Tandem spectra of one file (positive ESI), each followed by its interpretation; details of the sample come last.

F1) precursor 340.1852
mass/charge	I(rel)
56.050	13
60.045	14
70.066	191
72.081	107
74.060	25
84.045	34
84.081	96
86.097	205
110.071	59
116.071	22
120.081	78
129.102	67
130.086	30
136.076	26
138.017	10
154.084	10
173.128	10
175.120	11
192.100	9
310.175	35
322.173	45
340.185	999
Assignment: Tentative composition C16H26N3O5+. This ion alone may not settle the call. Estimated probability 0.85. tR 2.4 min.
Fragment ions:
56.050 C3H6N+
60.045 C2H6NO+
70.066 C4H8N+
72.081 C4H10N+
74.060 C3H8NO+
84.045 C4H6NO+
84.081 C5H10N+
86.097 C5H12N+
110.071 C5H8N3+
116.071 C5H10NO2+
120.081 C8H10N+
129.102 C6H13N2O+
130.086 C6H12NO2+
136.076 C8H10NO+
173.128 C8H17N2O2+
310.175 C15H24N3O4+ (CH2O lost)
340.185 C16H26N3O5+ precursor

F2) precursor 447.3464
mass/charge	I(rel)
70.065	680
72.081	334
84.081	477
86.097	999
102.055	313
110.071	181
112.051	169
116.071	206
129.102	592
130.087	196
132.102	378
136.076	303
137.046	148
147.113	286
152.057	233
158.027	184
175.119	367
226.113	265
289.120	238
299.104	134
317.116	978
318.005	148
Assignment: Fragments with one fitting formula: 147.113 C6H15N2O2+, 136.076 C8H10NO+, 132.102 C6H14NO2+, 130.087 C6H12NO2+, 116.071 C5H10NO2+, 112.051 C4H6N3O+, 110.071 C5H8N3+, 102.055 C4H8NO2+, 86.097 C5H12N+, 84.081 C5H10N+, 72.081 C4H10N+, 70.065 C4H8N+. Possible markers: 136.076 (tyrosine immonium), 110.071 (histidine immonium), 86.097 (leucine or isoleucine immonium). No confident formula. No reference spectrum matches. tR 0.4 min.

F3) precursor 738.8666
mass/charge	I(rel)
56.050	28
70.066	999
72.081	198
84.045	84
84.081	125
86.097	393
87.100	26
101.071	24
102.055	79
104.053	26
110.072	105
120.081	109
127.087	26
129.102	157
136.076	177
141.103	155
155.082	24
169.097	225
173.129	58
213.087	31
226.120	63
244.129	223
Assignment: Fragments with one fitting formula: 173.129 C8H17N2O2+, 169.097 C8H13N2O2+, 141.103 C7H13N2O+, 136.076 C8H10NO+, 129.102 C6H13N2O+, 120.081 C8H10N+, 102.055 C4H8NO2+, 86.097 C5H12N+, 84.081 C5H10N+, 84.045 C4H6NO+, 72.081 C4H10N+, 70.066 C4H8N+. Possible markers: 136.076 (tyrosine immonium), 86.097 (leucine or isoleucine immonium), 70.066 (proline immonium). No confident formula. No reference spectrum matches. tR 3.4 min.

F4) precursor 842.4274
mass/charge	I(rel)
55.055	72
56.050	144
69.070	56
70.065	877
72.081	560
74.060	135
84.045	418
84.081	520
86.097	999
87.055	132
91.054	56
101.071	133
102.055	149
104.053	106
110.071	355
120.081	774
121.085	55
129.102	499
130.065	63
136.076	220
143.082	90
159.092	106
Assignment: Fragments with one fitting formula: 159.092 C10H11N2+, 143.082 C6H11N2O2+, 136.076 C8H10NO+, 130.065 C9H8N+, 129.102 C6H13N2O+, 120.081 C8H10N+, 110.071 C5H8N3+, 102.055 C4H8NO2+, 101.071 C4H9N2O+, 91.054 C7H7+, 87.055 C3H7N2O+, 86.097 C5H12N+, 84.081 C5H10N+, 84.045 C4H6NO+, 74.060 C3H8NO+, 72.081 C4H10N+, 70.065 C4H8N+, 69.070 C5H9+, 56.050 C3H6N+, 55.055 C4H7+. Possible markers: 136.076 (tyrosine immonium), 120.081 (phenylalanine immonium), 110.071 (histidine immonium). No confident formula. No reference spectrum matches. tR 4.1 min.

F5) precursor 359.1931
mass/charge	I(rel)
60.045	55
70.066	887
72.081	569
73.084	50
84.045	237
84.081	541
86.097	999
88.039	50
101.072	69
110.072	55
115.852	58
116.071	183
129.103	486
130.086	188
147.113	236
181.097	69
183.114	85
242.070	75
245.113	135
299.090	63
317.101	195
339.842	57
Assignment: Tentative composition C15H27N4O6+. This ion alone may not settle the call. Estimated probability 0.55. tR 1.0 min.
Fragment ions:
60.045 C2H6NO+
70.066 C4H8N+
72.081 C4H10N+
84.045 C4H6NO+
84.081 C5H10N+
86.097 C5H12N+
88.039 C3H6NO2+
101.072 C4H9N2O+
110.072 C5H8N3+
116.071 C5H10NO2+
129.103 C6H13N2O+
130.086 C6H12NO2+
147.113 C6H15N2O2+
181.097 C9H13N2O2+
183.114 C9H15N2O2+
245.113 C10H17N2O5+

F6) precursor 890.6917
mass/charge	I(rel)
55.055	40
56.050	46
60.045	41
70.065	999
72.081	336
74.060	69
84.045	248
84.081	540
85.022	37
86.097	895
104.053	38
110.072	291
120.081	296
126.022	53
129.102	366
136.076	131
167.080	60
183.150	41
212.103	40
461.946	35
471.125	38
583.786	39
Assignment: Fragments with one fitting formula: 136.076 C8H10NO+, 120.081 C8H10N+, 86.097 C5H12N+, 84.081 C5H10N+, 84.045 C4H6NO+, 74.060 C3H8NO+, 72.081 C4H10N+, 70.065 C4H8N+. Possible markers: 120.081 (phenylalanine immonium), 86.097 (leucine or isoleucine immonium), 84.081 (lysine or pipecolate immonium). No confident formula. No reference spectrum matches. tR 3.7 min.

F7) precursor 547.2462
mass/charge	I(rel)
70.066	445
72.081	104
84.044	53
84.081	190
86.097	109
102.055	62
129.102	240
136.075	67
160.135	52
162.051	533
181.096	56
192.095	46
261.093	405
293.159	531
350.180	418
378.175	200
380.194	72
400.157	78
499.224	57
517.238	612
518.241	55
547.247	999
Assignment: Fragments with one fitting formula: 129.102 C6H13N2O+, 102.055 C4H8NO2+, 86.097 C5H12N+, 84.081 C5H10N+, 84.044 C4H6NO+, 72.081 C4H10N+, 70.066 C4H8N+. Possible markers: 86.097 (leucine or isoleucine immonium), 84.081 (lysine or pipecolate immonium), 70.066 (proline immonium). No confident formula. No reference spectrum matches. tR 2.0 min.

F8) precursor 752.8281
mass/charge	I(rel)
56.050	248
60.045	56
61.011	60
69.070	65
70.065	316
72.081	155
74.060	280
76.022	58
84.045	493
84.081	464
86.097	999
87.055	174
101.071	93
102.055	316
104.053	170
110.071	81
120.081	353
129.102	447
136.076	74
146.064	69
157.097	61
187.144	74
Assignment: Fragments with one fitting formula: 136.076 C8H10NO+, 129.102 C6H13N2O+, 120.081 C8H10N+, 110.071 C5H8N3+, 102.055 C4H8NO2+, 101.071 C4H9N2O+, 87.055 C3H7N2O+, 86.097 C5H12N+, 84.081 C5H10N+, 84.045 C4H6NO+, 74.060 C3H8NO+, 72.081 C4H10N+, 70.065 C4H8N+, 69.070 C5H9+, 60.045 C2H6NO+, 56.050 C3H6N+. Possible markers: 120.081 (phenylalanine immonium), 86.097 (leucine or isoleucine immonium), 84.081 (lysine or pipecolate immonium). No confident formula. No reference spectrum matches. tR 4.1 min.

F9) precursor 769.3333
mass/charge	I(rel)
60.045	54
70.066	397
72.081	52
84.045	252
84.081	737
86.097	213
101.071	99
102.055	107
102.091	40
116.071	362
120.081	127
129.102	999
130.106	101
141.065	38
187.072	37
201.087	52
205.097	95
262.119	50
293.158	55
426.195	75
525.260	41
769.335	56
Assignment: Tentative composition C30H50N8NaO14+. This ion alone may not settle the call. Estimated probability 0.69. tR 2.2 min.
Fragment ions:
60.045 C2H6NO+
70.066 C4H8N+
72.081 C4H10N+
84.045 C4H6NO+
84.081 C5H10N+
86.097 C5H12N+
101.071 C4H9N2O+
102.055 C4H8NO2+
102.091 C5H12NO+
116.071 C5H10NO2+
120.081 C8H10N+
129.102 C6H13N2O+
201.087 C8H13N2O4+
205.097 C11H13N2O2+
262.119 C13H16N3O3+
769.335 C30H50N8NaO14+ precursor

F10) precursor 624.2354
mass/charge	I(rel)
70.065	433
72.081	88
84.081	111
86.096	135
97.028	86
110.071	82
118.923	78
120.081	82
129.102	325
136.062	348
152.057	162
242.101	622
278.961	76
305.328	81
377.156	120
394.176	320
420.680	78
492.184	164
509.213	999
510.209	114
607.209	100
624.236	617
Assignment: Ranked ion formulas (unconfirmed): C23H38N5O15+, score 0.60. The first would be C23H37N5O15 as [M+H]+. Under C23H38N5O15+: fragment formulas: 607.209 C23H35N4O15+, 394.176 C22H24N3O4+, 377.156 C15H25N2O9+, 152.057 C5H6N5O+, 136.062 C5H6N5+, 129.102 C6H13N2O+, 120.081 C8H10N+, 110.071 C5H8N3+, 97.028 C5H5O2+, 86.096 C5H12N+, 84.081 C5H10N+, 72.081 C4H10N+, 70.065 C4H8N+. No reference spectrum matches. tR 0.5 min.

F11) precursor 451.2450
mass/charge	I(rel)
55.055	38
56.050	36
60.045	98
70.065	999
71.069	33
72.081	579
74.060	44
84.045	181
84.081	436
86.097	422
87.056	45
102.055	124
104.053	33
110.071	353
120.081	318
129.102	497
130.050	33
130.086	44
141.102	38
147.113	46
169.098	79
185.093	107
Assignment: Fragments with one fitting formula: 129.102 C6H13N2O+, 120.081 C8H10N+, 110.071 C5H8N3+, 102.055 C4H8NO2+, 86.097 C5H12N+, 84.081 C5H10N+, 84.045 C4H6NO+, 72.081 C4H10N+, 70.065 C4H8N+, 60.045 C2H6NO+. Possible markers: 120.081 (phenylalanine immonium), 110.071 (histidine immonium), 86.097 (leucine or isoleucine immonium). Ranked ion formulas (unconfirmed): C24H31N6O3+, score 0.23; C23H35N2O7+, score 0.09. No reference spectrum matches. tR 2.1 min.

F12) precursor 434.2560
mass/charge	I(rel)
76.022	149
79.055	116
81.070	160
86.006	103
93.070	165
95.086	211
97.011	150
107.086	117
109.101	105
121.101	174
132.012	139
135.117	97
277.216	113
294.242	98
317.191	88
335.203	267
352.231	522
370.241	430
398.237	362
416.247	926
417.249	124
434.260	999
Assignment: Precursor loses CH2O2 + H2O to 370.241. Ranked ion formulas (unconfirmed): C21H40NO6S+, score 0.62. The first would be C21H39NO6S as [M+H]+. Under C21H40NO6S+: fragment formulas: 416.247 C21H38NO5S+, 398.237 C21H36NO4S+, 370.241 C20H36NO3S+, 352.231 C20H34NO2S+, 335.203 C20H31O2S+, 294.242 C18H32NO2+, 277.216 C18H29O2+, 135.117 C10H15+, 132.012 C4H6NO2S+, 121.101 C9H13+, 109.101 C8H13+, 107.086 C8H11+, 97.011 C5H5S+, 95.086 C7H11+, 93.070 C7H9+, 86.006 C3H4NS+, 81.070 C6H9+, 79.055 C6H7+, 76.022 C2H6NS+. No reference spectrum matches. tR 3.8 min.

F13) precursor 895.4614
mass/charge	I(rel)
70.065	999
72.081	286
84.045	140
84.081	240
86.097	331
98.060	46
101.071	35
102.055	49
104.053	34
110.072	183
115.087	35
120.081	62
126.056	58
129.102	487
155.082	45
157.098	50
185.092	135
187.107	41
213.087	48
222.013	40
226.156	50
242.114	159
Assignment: Fragments with one fitting formula: 157.098 C7H13N2O2+, 129.102 C6H13N2O+, 126.056 C6H8NO2+, 120.081 C8H10N+, 86.097 C5H12N+, 84.081 C5H10N+, 84.045 C4H6NO+, 72.081 C4H10N+, 70.065 C4H8N+. Possible markers: 86.097 (leucine or isoleucine immonium), 84.081 (lysine or pipecolate immonium), 70.065 (proline immonium). No confident formula. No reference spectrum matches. tR 3.4 min.

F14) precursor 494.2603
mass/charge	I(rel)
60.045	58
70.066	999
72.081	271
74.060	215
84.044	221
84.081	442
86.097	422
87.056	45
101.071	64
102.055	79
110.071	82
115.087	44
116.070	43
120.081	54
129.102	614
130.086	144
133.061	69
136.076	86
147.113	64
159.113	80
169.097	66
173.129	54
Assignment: Fragments with one fitting formula: 159.113 C7H15N2O2+, 147.113 C6H15N2O2+, 136.076 C8H10NO+, 130.086 C6H12NO2+, 129.102 C6H13N2O+, 120.081 C8H10N+, 110.071 C5H8N3+, 102.055 C4H8NO2+, 101.071 C4H9N2O+, 86.097 C5H12N+, 84.081 C5H10N+, 84.044 C4H6NO+, 74.060 C3H8NO+, 72.081 C4H10N+, 70.066 C4H8N+, 60.045 C2H6NO+. Possible markers: 86.097 (leucine or isoleucine immonium), 84.081 (lysine or pipecolate immonium), 84.044 (glutamate or glutamine fragment). Ranked ion formulas (unconfirmed): C23H36N5O7+, score 0.08. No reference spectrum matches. tR 2.0 min.

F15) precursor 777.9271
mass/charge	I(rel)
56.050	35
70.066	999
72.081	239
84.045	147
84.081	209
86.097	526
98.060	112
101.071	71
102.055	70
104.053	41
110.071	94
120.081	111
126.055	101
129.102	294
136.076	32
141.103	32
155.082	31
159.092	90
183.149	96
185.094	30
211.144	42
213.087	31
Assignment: Fragments with one fitting formula: 159.092 C10H11N2+, 129.102 C6H13N2O+, 126.055 C6H8NO2+, 120.081 C8H10N+, 110.071 C5H8N3+, 102.055 C4H8NO2+, 101.071 C4H9N2O+, 98.060 C5H8NO+, 86.097 C5H12N+, 84.081 C5H10N+, 84.045 C4H6NO+, 72.081 C4H10N+, 70.066 C4H8N+. Possible markers: 86.097 (leucine or isoleucine immonium), 84.081 (lysine or pipecolate immonium), 70.066 (proline immonium). No confident formula. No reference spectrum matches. tR 3.3 min.
